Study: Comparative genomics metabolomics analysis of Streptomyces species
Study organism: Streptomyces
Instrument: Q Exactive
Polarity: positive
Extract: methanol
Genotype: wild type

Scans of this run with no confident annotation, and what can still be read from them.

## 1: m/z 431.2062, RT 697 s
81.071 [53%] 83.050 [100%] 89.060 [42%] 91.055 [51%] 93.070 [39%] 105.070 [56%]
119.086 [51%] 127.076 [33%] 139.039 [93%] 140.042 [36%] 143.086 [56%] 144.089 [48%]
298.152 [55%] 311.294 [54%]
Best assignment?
Fragments with one fitting formula: 143.086 C11H11+, 139.039 C7H7O3+, 127.076 C7H11O2+, 119.086 C9H11+, 105.070 C8H9+, 93.070 C7H9+, 91.055 C7H7+, 89.060 C4H9O2+. Possible markers: 91.055 (benzyl or tropylium), 89.060 (polyethylene glycol unit).

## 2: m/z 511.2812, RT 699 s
81.071 [35%](C6H9+) 83.050 [38%](C5H7O+) 83.086 [28%](C6H11+) 91.055 [20%](C7H7+) 93.070 [23%](C7H9+) 95.086 [29%](C7H11+)
105.070 [27%](C8H9+) 119.086 [20%](C9H11+) 123.117 [36%](C9H15+) 139.039 [20%](C7H7O3+) 158.096 [34%](C11H12N+) 182.081 [43%](C9H12NO3+)
339.169 [30%] 367.165 [100%](C21H23N2O4+)
Annotation?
Likely formula C29H38N2O6 ([M+H]+, ion C29H39N2O6+). This scan alone may not settle the call.

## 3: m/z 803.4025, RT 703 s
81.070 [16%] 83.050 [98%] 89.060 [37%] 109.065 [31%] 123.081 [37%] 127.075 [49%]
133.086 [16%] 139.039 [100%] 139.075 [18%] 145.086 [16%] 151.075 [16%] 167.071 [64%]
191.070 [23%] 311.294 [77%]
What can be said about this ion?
Fragments with one fitting formula: 167.071 C9H11O3+, 145.086 C7H13O3+, 139.039 C7H7O3+, 133.086 C6H13O3+, 127.075 C7H11O2+, 123.081 C8H11O+, 109.065 C7H9O+, 89.060 C4H9O2+, 83.050 C5H7O+, 81.070 C6H9+. Possible markers: 133.086 (polyethylene glycol unit), 89.060 (polyethylene glycol unit).

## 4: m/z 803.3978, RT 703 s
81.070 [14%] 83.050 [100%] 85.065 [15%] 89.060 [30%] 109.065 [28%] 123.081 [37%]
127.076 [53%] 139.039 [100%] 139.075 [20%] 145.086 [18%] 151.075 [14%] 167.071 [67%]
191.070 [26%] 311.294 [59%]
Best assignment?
Fragments with one fitting formula: 167.071 C9H11O3+, 145.086 C7H13O3+, 139.039 C7H7O3+, 127.076 C7H11O2+, 123.081 C8H11O+, 109.065 C7H9O+, 89.060 C4H9O2+, 83.050 C5H7O+, 81.070 C6H9+. Possible markers: 89.060 (polyethylene glycol unit).

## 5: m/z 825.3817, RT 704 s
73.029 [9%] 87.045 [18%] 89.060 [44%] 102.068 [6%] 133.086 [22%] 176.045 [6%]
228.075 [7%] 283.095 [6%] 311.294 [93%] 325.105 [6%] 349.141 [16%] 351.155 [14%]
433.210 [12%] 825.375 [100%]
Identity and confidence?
Fragments with one fitting formula: 133.086 C6H13O3+, 89.060 C4H9O2+. Possible markers: 133.086 (polyethylene glycol unit), 89.060 (polyethylene glycol unit).

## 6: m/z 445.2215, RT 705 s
83.050 [82%](C5H7O+) 91.055 [22%](C7H7+) 109.065 [20%](C7H9O+) 119.086 [26%](C9H11+) 127.075 [99%](C7H11O2+) 128.062 [28%](C10H8+•)
139.039 [100%](C7H7O3+) 143.086 [93%](C11H11+) 167.070 [30%](C9H11O3+) 169.086 [20%](C9H13O3+) 191.070 [27%](C11H11O3+) 297.148 [88%](C19H21O3+)
315.159 [21%](C19H23O4+) 445.219 [25%](precursor)
Identity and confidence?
Likely formula C25H32O7 ([M+H]+, ion C25H33O7+).

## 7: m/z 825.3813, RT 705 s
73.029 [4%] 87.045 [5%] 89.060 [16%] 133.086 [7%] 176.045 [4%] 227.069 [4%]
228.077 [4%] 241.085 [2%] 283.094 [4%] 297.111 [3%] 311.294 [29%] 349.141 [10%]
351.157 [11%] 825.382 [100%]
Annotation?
Fragments with one fitting formula: 133.086 C6H13O3+, 89.060 C4H9O2+, 87.045 C4H7O2+. Possible markers: 133.086 (polyethylene glycol unit), 89.060 (polyethylene glycol unit).

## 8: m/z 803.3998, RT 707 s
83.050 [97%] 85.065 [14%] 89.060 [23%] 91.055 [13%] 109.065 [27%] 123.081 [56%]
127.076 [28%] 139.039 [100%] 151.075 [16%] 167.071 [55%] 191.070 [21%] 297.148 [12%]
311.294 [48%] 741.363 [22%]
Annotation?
Fragments with one fitting formula: 167.071 C9H11O3+, 139.039 C7H7O3+, 127.076 C7H11O2+, 123.081 C8H11O+, 109.065 C7H9O+, 91.055 C7H7+, 89.060 C4H9O2+, 85.065 C5H9O+, 83.050 C5H7O+. Possible markers: 89.060 (polyethylene glycol unit).

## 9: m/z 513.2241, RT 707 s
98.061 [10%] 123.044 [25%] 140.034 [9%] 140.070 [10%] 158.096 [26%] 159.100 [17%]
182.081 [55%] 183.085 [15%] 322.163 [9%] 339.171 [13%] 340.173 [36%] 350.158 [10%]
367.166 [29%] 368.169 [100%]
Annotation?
Fragments with one fitting formula: 158.096 C11H12N+, 140.070 C7H10NO2+, 140.034 C6H6NO3+, 123.044 C7H7O2+, 98.061 C5H8NO+.

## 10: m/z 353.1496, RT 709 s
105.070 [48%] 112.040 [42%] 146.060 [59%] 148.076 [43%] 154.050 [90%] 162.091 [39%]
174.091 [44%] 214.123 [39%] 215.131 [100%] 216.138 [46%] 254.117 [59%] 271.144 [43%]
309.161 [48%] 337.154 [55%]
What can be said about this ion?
Reads as calcium adduct ion (CaC14H25N4O4+).

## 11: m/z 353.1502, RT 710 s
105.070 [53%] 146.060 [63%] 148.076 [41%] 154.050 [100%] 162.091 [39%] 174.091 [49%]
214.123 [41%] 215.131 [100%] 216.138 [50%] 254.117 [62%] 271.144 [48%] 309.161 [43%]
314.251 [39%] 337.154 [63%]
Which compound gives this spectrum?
Reads as calcium adduct ion (CaC14H25N4O4+).

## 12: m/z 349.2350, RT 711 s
79.055 [30%](C6H7+) 81.070 [50%](C6H9+) 85.029 [70%](C4H5O2+) 91.055 [33%](C7H7+) 93.070 [40%](C7H9+) 95.086 [41%](C7H11+)
105.070 [33%](C8H9+) 107.086 [27%](C8H11+) 119.086 [100%](C9H11+) 123.117 [34%](C9H15+) 133.101 [37%](C10H13+) 139.075 [35%](C8H11O2+)
167.070 [38%](C9H11O3+) 189.164 [57%](C14H21+)
Identity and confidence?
Ion formula probably C19H34NaO4+. This ion alone may not settle the call.

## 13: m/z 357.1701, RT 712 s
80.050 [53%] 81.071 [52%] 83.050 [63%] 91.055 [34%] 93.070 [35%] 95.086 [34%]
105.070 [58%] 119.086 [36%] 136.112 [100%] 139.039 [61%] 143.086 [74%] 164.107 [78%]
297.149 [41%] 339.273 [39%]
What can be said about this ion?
Precursor loses C2H4O2 to 297.149. Fragments with one fitting formula: 164.107 C10H14NO+, 143.086 C11H11+, 139.039 C7H7O3+, 136.112 C9H14N+, 119.086 C9H11+, 105.070 C8H9+, 95.086 C7H11+, 93.070 C7H9+, 91.055 C7H7+. Possible markers: 91.055 (benzyl or tropylium).

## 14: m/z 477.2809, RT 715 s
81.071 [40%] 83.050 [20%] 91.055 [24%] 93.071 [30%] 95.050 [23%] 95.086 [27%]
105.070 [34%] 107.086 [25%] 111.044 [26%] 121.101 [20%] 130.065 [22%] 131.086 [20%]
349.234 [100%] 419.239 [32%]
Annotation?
Fragments with one fitting formula: 131.086 C10H11+, 130.065 C9H8N+, 121.101 C9H13+, 111.044 C6H7O2+, 107.086 C8H11+, 105.070 C8H9+, 95.086 C7H11+, 95.050 C6H7O+, 93.071 C7H9+, 91.055 C7H7+. Possible markers: 130.065 (indole methylene), 91.055 (benzyl or tropylium).

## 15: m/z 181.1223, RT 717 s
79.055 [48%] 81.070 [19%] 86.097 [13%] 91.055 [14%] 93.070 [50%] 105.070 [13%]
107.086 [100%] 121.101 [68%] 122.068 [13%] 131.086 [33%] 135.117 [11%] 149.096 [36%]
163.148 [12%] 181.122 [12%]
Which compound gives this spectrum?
Precursor loses CH4O to 149.096, CH2O2 to 135.117, C2H4O2 to 121.101. Fragments with one fitting formula: 149.096 C10H13O+, 135.117 C10H15+, 121.101 C9H13+, 107.086 C8H11+, 105.070 C8H9+, 93.070 C7H9+, 91.055 C7H7+, 86.097 C5H12N+, 81.070 C6H9+, 79.055 C6H7+.

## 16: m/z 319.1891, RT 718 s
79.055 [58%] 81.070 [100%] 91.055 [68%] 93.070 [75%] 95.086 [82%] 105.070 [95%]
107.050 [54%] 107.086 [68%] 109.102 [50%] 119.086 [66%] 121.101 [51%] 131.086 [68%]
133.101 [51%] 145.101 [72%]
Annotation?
Fragments with one fitting formula: 145.101 C11H13+, 133.101 C10H13+, 131.086 C10H11+, 121.101 C9H13+, 119.086 C9H11+, 109.102 C8H13+, 107.086 C8H11+, 107.050 C7H7O+, 105.070 C8H9+, 95.086 C7H11+, 93.070 C7H9+, 91.055 C7H7+, 81.070 C6H9+. Possible markers: 91.055 (benzyl or tropylium).

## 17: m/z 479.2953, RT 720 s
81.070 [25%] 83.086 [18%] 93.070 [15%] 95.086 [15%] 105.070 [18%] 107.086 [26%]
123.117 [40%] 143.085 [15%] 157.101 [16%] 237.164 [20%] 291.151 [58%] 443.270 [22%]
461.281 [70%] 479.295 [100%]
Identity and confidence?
Fragments with one fitting formula: 157.101 C12H13+, 143.085 C11H11+, 123.117 C9H15+, 107.086 C8H11+, 105.070 C8H9+, 95.086 C7H11+, 93.070 C7H9+, 83.086 C6H11+, 81.070 C6H9+.

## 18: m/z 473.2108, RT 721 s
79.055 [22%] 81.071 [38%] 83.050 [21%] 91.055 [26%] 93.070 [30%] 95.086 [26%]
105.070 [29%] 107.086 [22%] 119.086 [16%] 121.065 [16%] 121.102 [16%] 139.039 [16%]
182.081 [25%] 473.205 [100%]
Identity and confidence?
Fragments with one fitting formula: 139.039 C7H7O3+, 121.102 C9H13+, 121.065 C8H9O+, 119.086 C9H11+, 107.086 C8H11+, 105.070 C8H9+, 95.086 C7H11+, 93.070 C7H9+, 91.055 C7H7+, 79.055 C6H7+. Possible markers: 91.055 (benzyl or tropylium).

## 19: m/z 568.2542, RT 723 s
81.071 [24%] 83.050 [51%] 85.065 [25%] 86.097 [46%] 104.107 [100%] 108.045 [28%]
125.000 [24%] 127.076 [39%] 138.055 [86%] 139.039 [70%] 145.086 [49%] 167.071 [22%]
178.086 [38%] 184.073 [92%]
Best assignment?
Formula candidates: C31H38NO9+ (92% of fragment height). Under C31H38NO9+: peaks explained: 178.086 C10H12NO2+, 167.071 C9H11O3+, 145.086 C7H13O3+, 139.039 C7H7O3+, 138.055 C7H8NO2+, 127.076 C7H11O2+, 108.045 C6H6NO+, 104.107 C5H14NO+, 86.097 C5H12N+, 85.065 C5H9O+, 83.050 C5H7O+, 81.071 C6H9+.

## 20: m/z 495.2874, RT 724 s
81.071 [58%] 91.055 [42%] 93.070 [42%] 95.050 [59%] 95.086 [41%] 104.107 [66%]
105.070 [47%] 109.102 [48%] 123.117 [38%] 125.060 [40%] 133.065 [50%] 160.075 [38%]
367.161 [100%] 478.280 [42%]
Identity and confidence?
Fragments with one fitting formula: 125.060 C7H9O2+, 123.117 C9H15+, 109.102 C8H13+, 105.070 C8H9+, 104.107 C5H14NO+, 95.086 C7H11+, 95.050 C6H7O+, 93.070 C7H9+, 91.055 C7H7+. Possible markers: 104.107 (choline), 91.055 (benzyl or tropylium).

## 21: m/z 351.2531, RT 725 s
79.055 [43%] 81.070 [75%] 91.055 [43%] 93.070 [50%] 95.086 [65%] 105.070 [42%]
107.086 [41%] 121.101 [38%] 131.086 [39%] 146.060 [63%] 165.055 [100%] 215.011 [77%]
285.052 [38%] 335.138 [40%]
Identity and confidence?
Fragments with one fitting formula: 131.086 C10H11+, 121.101 C9H13+, 107.086 C8H11+, 105.070 C8H9+, 95.086 C7H11+, 93.070 C7H9+, 91.055 C7H7+, 81.070 C6H9+. Possible markers: 91.055 (benzyl or tropylium).

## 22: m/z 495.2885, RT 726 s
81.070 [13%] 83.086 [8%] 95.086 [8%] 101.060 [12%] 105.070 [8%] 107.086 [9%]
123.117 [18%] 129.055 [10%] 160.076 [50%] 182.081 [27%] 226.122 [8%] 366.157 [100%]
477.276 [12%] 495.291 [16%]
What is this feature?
Fragments with one fitting formula: 129.055 C6H9O3+, 123.117 C9H15+, 107.086 C8H11+, 105.070 C8H9+, 101.060 C5H9O2+, 95.086 C7H11+, 81.070 C6H9+.

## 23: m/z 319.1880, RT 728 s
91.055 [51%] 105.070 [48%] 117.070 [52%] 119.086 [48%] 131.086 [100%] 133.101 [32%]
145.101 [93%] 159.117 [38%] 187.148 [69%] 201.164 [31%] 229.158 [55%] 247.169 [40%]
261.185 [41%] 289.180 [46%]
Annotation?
Formula candidates: C17H28NaO4+ (85% of fragment height). Fragments with one fitting formula: 133.101 C10H13+, 119.086 C9H11+, 117.070 C9H9+, 105.070 C8H9+, 91.055 C7H7+. Possible markers: 91.055 (benzyl or tropylium).

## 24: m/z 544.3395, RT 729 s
83.050 [5%](C5H7O+) 86.097 [10%](C5H12N+) 98.985 [33%](H4O4P+) 104.108 [7%](C5H14NO+) 105.070 [5%](C8H9+) 139.039 [6%](C7H7O3+)
140.034 [18%](C6H6NO3+) 141.038 [5%] 154.050 [6%](C7H8NO3+) 181.134 [14%] 182.081 [7%](C9H12NO3+) 184.074 [6%](C5H15NO4P+)
278.175 [74%](C16H24NO3+) 279.178 [100%]
Best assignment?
The ion is C28H51NO7P+. Class: Glycerophospholipids. This scan alone may not settle the call.

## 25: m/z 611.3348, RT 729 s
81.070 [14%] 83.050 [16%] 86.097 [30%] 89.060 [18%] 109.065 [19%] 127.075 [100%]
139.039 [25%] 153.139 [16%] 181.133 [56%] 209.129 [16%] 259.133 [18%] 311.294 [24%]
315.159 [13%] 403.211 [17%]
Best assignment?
Fragments with one fitting formula: 153.139 C9H17N2+, 139.039 C7H7O3+, 127.075 C7H11O2+, 109.065 C7H9O+, 89.060 C4H9O2+, 86.097 C5H12N+, 83.050 C5H7O+, 81.070 C6H9+. Possible markers: 89.060 (polyethylene glycol unit), 86.097 (leucine or isoleucine immonium).

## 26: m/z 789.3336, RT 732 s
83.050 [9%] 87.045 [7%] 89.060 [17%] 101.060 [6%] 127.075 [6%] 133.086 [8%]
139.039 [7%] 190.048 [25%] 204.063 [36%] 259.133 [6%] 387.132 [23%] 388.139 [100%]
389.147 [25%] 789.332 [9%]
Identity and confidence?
Fragments with one fitting formula: 139.039 C7H7O3+, 133.086 C6H13O3+, 127.075 C7H11O2+, 101.060 C5H9O2+, 89.060 C4H9O2+, 87.045 C4H7O2+. Possible markers: 89.060 (polyethylene glycol unit).

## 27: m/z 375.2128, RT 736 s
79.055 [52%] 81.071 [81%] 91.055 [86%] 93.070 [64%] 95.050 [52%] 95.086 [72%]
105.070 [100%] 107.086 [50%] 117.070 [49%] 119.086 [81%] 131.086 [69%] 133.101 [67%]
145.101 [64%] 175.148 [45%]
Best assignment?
Formula candidates: C17H31N2O7+ (85% of fragment height). Under C17H31N2O7+: fragment formulas: 175.148 C13H19+, 145.101 C11H13+, 133.101 C10H13+, 131.086 C10H11+, 119.086 C9H11+, 117.070 C9H9+, 107.086 C8H11+, 105.070 C8H9+, 95.086 C7H11+, 95.050 C6H7O+, 93.070 C7H9+, 91.055 C7H7+, 81.071 C6H9+, 79.055 C6H7+.

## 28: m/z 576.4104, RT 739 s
87.045 [15%](C4H7O2+) 89.060 [100%](C4H9O2+) 90.064 [15%] 91.055 [12%](C7H7+) 93.070 [16%](C7H9+) 121.065 [41%](C8H9O+)
133.086 [52%](C6H13O3+) 134.089 [12%] 147.081 [16%](C10H11O+) 165.091 [14%](C10H13O2+) 177.112 [12%](C8H17O4+) 277.215 [15%]
278.219 [23%] 560.387 [12%]
Identity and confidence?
Tentatively CCCCCCCCc1ccc(OCCOCCOCCOCCOCCOCCOCCOCCO)cc1 or a related isomer (C30H54O9, [M+NH4]+).
Candidates for C30H54O9 [M+NH4]+, with the chance of each: Anapoe-X-114, CC(C)(C)CC(C)(C)c1ccc(OCCOCCOCCOCCOCCOCCOCCOCCO)cc1 (0.30) | CCCCCCCCc1ccc(OCCOCCOCCOCCOCCOCCOCCOCCO)cc1 (0.11) | none of these (0.59)

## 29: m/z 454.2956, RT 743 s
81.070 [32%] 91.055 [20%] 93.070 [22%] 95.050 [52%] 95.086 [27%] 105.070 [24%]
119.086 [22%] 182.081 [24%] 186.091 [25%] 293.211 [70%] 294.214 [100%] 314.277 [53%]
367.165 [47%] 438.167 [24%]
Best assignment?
Fragments with one fitting formula: 119.086 C9H11+, 105.070 C8H9+, 95.086 C7H11+, 95.050 C6H7O+, 93.070 C7H9+, 91.055 C7H7+, 81.070 C6H9+. Possible markers: 91.055 (benzyl or tropylium).
